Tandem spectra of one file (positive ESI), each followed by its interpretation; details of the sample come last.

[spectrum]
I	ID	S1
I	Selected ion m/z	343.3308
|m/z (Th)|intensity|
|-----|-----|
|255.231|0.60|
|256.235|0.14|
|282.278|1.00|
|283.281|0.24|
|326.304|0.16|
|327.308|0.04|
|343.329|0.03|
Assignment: Assigned ions: 282.278 C18H36NO+, 255.231 C16H31O2+. Likely formula C20H42N2O2 ([M+H]+, ion C20H43N2O2+). Estimated probability 0.97. Observed at 7.6 min.
Chance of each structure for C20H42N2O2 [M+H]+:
30% N-[2-(2-hydroxyethylamino)ethyl]hexadecanamide, CCCCCCCCCCCCCCCC(=O)NCCNCCO
9% CCCCCCCCCCCCCCCC(=O)N(CCN)CCO (in silico)
61% not listed

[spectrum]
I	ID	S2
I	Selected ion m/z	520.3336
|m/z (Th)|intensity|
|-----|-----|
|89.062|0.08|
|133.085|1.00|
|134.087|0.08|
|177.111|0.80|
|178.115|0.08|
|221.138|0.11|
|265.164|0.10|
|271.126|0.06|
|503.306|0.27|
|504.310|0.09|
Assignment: Likely undecaethylene glycol, OCCOCCOCCOCCOCCOCCOCCOCCOCCOCCOCCO (C22H46O12, [M+NH4]+). Likely class: Organooxygen compounds. A better scan would help confirm this. Estimated probability 0.74. Observed at 3.8 min.
Chance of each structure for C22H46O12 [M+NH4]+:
74% undecaethylene glycol, OCCOCCOCCOCCOCCOCCOCCOCCOCCOCCOCCO
26% not listed

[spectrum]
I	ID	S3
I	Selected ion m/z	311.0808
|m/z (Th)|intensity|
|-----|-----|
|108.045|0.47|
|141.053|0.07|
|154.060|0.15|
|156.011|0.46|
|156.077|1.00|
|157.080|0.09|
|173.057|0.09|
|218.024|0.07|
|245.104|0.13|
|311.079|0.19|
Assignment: Fragments: 156.077 C6H10N3O2+, 108.045 C6H6NO+. Likely Sulfadimethoxine, COc1cc(NS(=O)(=O)c2ccc(N)cc2)nc(OC)n1 (C12H14N4O4S, [M+H]+). Likely class: Benzene and substituted derivatives. Estimated probability 0.78. Observed at 4.8 min.
Chance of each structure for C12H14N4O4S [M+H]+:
78% Sulfadimethoxine, COc1cc(NS(=O)(=O)c2ccc(N)cc2)nc(OC)n1
9% sulphamoprine, COc1cc(OC)nc(NS(=O)(=O)c2ccc(N)cc2)n1
5% Sulfadoxine, COc1ncnc(NS(=O)(=O)c2ccc(N)cc2)c1OC
8% not listed

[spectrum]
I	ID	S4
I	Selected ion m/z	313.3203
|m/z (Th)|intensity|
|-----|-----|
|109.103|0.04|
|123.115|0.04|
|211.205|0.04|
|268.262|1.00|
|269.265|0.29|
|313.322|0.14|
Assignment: Fragment formulas: 268.262 C17H34NO+, 109.103 C8H13+. [M+H]+ of C19H40N2O; probably N-[3-(dimethylamino)propyl]tetradecanamide, CCCCCCCCCCCCCC(=O)NCCCN(C)C or a near isomer. Likely class: Fatty Acyls. Estimated probability 0.81. Observed at 7.1 min.
Chance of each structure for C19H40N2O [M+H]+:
81% N-[3-(dimethylamino)propyl]tetradecanamide, CCCCCCCCCCCCCC(=O)NCCCN(C)C
19% not listed

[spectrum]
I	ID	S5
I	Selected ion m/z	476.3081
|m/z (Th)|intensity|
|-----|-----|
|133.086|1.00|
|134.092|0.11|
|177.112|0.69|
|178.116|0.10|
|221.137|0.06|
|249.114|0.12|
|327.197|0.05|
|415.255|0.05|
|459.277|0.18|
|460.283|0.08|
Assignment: Fragments: 459.277 C20H43O11+, 415.255 C18H39O10+, 221.137 C10H21O5+, 133.086 C6H13O3+. Likely decaethylene glycol, OCCOCCOCCOCCOCCOCCOCCOCCOCCOCCO (C20H42O11, [M+NH4]+). Likely class: Organooxygen compounds. Estimated probability 0.87. Observed at 3.7 min.
Chance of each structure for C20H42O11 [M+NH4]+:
87% decaethylene glycol, OCCOCCOCCOCCOCCOCCOCCOCCOCCOCCO
13% not listed

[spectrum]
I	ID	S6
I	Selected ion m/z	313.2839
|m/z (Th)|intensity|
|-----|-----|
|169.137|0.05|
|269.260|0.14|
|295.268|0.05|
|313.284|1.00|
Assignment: Tentative composition C18H37N2O2+. Estimated probability 0.59. Observed at 6.1 min.
Chance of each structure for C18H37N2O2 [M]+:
12% CCCCCCCCCCCC1=NCC[N+]1(CCO)CCO
88% not listed

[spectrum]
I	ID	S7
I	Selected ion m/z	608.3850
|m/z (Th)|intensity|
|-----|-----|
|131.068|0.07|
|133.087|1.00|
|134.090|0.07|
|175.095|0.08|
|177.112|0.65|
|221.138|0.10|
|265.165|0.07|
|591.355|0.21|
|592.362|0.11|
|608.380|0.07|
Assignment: Fragments: 591.355 C26H55O14+, 221.138 C10H21O5+, 175.095 C8H15O4+, 133.087 C6H13O3+. Likely HO-PEG13-OH, OCCOCCOCCOCCOCCOCCOCCOCCOCCOCCOCCOCCOCCO (C26H54O14, [M+NH4]+). Likely class: Organooxygen compounds. Estimated probability 0.89. Observed at 4.0 min.
Chance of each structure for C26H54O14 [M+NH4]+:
89% HO-PEG13-OH, OCCOCCOCCOCCOCCOCCOCCOCCOCCOCCOCCOCCOCCO
11% not listed

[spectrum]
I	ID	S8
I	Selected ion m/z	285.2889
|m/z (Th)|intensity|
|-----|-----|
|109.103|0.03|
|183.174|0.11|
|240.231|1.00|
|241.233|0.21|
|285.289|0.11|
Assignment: Main product ions: 240.231 C15H30NO+, 183.174 C12H23O+. [M+H]+ of C17H36N2O; probably N-[3-(Dimethylamino)propyl]dodecanamide, CCCCCCCCCCCC(=O)NCCCN(C)C or a near isomer. Likely class: Fatty Acyls. Estimated probability 0.90. Observed at 6.3 min.
Chance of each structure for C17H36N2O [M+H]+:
90% N-[3-(Dimethylamino)propyl]dodecanamide, CCCCCCCCCCCC(=O)NCCCN(C)C
10% not listed

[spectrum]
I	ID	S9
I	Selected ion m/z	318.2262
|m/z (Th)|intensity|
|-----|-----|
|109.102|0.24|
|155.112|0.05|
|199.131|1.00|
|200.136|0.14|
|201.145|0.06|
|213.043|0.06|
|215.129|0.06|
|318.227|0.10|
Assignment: Candidate ion formulas, none certain: C16H32NO5+, score 0.38. Low-mass fragments fit 109.102 C8H13+. Observed at 3.8 min.

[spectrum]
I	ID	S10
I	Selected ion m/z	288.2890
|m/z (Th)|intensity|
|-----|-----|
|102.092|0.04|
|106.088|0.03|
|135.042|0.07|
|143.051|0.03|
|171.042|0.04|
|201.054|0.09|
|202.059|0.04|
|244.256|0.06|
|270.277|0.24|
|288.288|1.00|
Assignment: Peaks explained: 270.277 C17H36NO+, 106.088 C4H12NO2+, 102.092 C5H12NO+. The ion is C17H38NO2+. Observed at 6.7 min.

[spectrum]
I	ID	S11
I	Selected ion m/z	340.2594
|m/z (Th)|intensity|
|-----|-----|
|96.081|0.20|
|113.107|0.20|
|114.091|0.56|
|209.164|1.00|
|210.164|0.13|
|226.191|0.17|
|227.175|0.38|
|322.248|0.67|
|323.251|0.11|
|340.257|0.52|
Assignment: Fragments: 322.248 C18H32N3O2+, 209.164 C12H21N2O+, 114.091 C6H12NO+. Tentatively O=C1CCCCCNC(=O)CCCCCNC(=O)CCCCCN1 (C18H33N3O3, [M+H]+). Likely class: Lactams. Estimated probability 0.61. Observed at 3.5 min.
Chance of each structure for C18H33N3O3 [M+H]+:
61% O=C1CCCCCNC(=O)CCCCCNC(=O)CCCCCN1
39% not listed

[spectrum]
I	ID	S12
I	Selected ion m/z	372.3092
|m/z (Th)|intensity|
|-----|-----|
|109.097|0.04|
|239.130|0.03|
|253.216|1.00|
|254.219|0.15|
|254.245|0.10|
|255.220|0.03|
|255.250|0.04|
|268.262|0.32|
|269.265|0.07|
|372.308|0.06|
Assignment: Fragments: 268.262 C17H34NO+, 254.245 C16H32NO+, 253.216 C16H29O2+. Tentative composition C21H42NO4+. Estimated probability 0.64. Observed at 7.0 min.
Chance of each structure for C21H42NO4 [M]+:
11% CCCCCCCCCCCC(CC(=O)OCC[N+](C)(C)C)OC(C)=O (in silico)
89% not listed

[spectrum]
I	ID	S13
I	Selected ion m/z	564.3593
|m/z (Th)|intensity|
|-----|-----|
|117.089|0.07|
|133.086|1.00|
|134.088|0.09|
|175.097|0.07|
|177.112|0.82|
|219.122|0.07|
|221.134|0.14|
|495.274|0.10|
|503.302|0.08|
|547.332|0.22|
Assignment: Main product ions: 547.332 C24H51O13+, 503.302 C22H47O12+, 221.134 C17H17+, 133.086 C6H13O3+. Likely dodecaethylene glycol, OCCOCCOCCOCCOCCOCCOCCOCCOCCOCCOCCOCCO (C24H50O13, [M+NH4]+). Likely class: Organooxygen compounds. Estimated probability 0.88. Observed at 4.0 min.
Chance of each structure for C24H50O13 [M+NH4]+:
88% dodecaethylene glycol, OCCOCCOCCOCCOCCOCCOCCOCCOCCOCCOCCOCCO
12% not listed

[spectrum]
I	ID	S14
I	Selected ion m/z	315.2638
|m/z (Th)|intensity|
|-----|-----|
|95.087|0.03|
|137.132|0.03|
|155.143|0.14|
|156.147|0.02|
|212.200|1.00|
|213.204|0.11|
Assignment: Main product ions: 212.200 C13H26NO+, 155.143 C10H19O+. Tentatively 2-[3-(decanoylamino)propyl-dimethylazaniumyl]acetate, CCCCCCCCCC(=O)NCCC[N+](C)(C)CC(=O)[O-] (C17H34N2O3, [M+H]+). Estimated probability 0.54. Observed at 5.5 min.
Chance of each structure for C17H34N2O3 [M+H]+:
54% 2-[3-(decanoylamino)propyl-dimethylazaniumyl]acetate, CCCCCCCCCC(=O)NCCC[N+](C)(C)CC(=O)[O-]
46% not listed

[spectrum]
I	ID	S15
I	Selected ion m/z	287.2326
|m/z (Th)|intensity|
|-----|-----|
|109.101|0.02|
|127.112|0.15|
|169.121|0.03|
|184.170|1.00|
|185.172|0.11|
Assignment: Peaks explained: 184.170 C11H22NO+, 127.112 C8H15O+. Likely carboxymethyl-dimethyl-[3-(octanoylamino)propyl]azanium, CCCCCCCC(=O)NCCC[N+](C)(C)CC(=O)[O-] (C15H30N2O3, [M+H]+). Estimated probability 0.82. Observed at 4.5 min.
Chance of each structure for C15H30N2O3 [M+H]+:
82% carboxymethyl-dimethyl-[3-(octanoylamino)propyl]azanium, CCCCCCCC(=O)NCCC[N+](C)(C)CC(=O)[O-]
18% not listed

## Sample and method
Organism listed for the study: Homo sapiens
MS platform: maXis
Run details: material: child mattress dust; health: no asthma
Data set: Mattress Dust
MassIVE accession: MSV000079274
